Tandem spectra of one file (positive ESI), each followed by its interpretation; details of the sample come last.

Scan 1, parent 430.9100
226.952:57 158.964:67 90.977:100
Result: Likely inorganic or metal-containing ion. Eluted at 11.8 min.

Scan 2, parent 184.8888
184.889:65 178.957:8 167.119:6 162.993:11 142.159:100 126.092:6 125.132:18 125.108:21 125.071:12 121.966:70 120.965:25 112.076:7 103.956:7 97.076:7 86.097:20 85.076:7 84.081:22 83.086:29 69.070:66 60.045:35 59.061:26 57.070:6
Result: Unassigned. Eluted at 11.8 min.

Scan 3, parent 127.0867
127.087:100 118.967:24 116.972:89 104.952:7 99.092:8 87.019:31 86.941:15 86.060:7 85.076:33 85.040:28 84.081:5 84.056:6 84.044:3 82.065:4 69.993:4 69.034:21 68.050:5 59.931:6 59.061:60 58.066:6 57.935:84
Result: Ion C6H11N2O+, likely [M+H]+ of C6H10N2O; structure open. Eluted at 11.7 min.

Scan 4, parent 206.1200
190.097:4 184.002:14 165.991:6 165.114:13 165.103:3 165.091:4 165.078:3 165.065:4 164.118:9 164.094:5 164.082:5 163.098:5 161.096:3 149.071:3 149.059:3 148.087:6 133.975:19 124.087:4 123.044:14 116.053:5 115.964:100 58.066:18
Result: By mass alone: 58.066 C3H8N+. Eluted at 11.7 min.

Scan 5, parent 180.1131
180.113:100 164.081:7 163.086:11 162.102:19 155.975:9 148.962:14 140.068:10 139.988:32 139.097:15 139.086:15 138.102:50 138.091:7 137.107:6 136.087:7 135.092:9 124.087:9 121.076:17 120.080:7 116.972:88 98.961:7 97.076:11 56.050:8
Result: Ion formula probably C9H14N3O+. Eluted at 11.8 min.

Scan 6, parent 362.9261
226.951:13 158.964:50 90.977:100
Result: Reads as salt cluster ion (C5H5O10Na6+). Eluted at 11.8 min.

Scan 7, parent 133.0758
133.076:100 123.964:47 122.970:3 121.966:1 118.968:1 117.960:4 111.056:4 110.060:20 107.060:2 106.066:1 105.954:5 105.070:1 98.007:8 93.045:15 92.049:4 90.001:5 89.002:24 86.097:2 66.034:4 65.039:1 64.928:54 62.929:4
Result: By mass alone: 93.045 C5H5N2+, 92.049 C6H6N+, 66.034 C4H4N+. Eluted at 11.8 min.

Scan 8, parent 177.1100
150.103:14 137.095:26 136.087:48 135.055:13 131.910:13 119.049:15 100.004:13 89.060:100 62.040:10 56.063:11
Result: Possibly a dimer of the ion at 89.060. Eluted at 11.7 min.

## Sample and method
Organism: Mus musculus
Mass spectrometer: Q Exactive
Study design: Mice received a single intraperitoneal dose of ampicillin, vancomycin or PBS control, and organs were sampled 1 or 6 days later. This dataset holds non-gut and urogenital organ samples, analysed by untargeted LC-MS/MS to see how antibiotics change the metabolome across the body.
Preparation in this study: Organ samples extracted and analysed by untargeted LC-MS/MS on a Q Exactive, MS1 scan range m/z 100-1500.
Sex: female
Material: thymus
Study: ABX 3D Mouse Plates 22-28
Keywords: 3DMouse
